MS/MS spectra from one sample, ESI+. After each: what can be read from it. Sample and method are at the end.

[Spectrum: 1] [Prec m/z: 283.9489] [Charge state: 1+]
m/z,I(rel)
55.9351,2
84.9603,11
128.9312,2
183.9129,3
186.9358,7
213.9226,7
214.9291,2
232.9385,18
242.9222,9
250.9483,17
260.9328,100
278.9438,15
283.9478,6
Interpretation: Likely inorganic or metal-containing ion. Observed at 76 s.

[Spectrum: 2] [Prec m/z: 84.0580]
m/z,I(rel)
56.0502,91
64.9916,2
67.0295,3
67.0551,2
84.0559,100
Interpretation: Likely formula C3H5N3 ([M+H]+, ion C3H6N3+). Observed at 264 s.

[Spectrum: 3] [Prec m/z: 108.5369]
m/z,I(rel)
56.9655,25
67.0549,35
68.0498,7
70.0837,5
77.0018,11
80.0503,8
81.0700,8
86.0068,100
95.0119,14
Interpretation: Unassigned. Observed at 302 s.

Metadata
Mass spectrometer: Q Exactive Plus
This injection: material: backyard soil; method: C18 reverse phase, positive mode, Q Exactive Plus; extract: methanol/dichloromethane/ethyl acetate/acetonitrile 1:1:1:1; setting: city: San Clemente; state: CA
Study: Universtiy of Oklahoma USA soils 2019
Repository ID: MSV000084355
